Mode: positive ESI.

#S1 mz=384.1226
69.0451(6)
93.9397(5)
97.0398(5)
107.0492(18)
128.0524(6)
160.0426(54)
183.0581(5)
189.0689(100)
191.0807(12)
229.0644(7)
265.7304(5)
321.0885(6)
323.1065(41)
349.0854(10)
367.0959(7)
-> Ion C16H22N3O6S+, likely [M+H]+ of C16H21N3O6S; structure open. Class: Carboxylic acids and derivatives. RT = 25 s.
Possible structures for C16H21N3O6S [M+H]+ (probability): amoxicilloic acid, CC1(C)SC(C(NC(=O)C(N)c2ccc(O)cc2)C(=O)O)NC1C(=O)O (0.52); CC(C)(S)C(N=CC(NC(=O)C(N)c1ccc(O)cc1)C(=O)O)C(=O)O (0.05); other (0.43)
Peak formulas, by exact mass: 367.0959 C16H19N2O6S+ (NH3 lost); 349.0854 C16H17N2O5S+ (H2O + NH3 lost); 323.1065 C15H19N2O4S+ (CH3NO2 lost); 229.0644 C9H13N2O3S+; 191.0807 C10H11N2O2+; 183.0581 C8H11N2OS+; 160.0426 C6H10NO2S+; 128.0524 C6H10NS+; 107.0492 C7H7O+; 97.0398 C4H5N2O+; 69.0451 C3H5N2+

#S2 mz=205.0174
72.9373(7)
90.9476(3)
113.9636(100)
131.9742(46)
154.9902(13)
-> Reads as inorganic or metal-containing ion. RT = 407 s

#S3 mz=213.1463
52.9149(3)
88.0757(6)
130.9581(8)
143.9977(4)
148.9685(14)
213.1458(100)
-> Reads as inorganic or metal-containing ion. This scan alone may not settle the call. RT = 213 s

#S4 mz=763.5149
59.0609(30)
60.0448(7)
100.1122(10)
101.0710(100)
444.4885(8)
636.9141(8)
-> No formula scored well. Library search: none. RT = 500 s

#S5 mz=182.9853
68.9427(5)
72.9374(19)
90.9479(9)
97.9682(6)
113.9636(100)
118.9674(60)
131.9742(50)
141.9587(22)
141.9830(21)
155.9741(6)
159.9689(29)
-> Reads as inorganic or metal-containing ion. RT = 194 s

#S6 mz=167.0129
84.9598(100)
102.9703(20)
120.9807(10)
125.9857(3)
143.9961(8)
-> Reads as inorganic or metal-containing ion. RT = 19 s

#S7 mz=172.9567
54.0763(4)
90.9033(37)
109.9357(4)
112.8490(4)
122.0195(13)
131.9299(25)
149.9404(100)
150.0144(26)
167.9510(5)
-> Reads as inorganic or metal-containing ion. RT = 337 s

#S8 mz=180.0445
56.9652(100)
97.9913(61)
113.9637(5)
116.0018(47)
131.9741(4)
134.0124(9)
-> Probably not a sample metabolite as such: calcium adduct ion, CaC6H10N3O+. RT = 282 s

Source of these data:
MS platform: Q Exactive
Treatment: Amoxicillin
Material: drug tablet or capsule
Extract: methanol-water (1:1)
Method: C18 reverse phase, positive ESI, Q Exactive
Drug class: beta-lactam
Project: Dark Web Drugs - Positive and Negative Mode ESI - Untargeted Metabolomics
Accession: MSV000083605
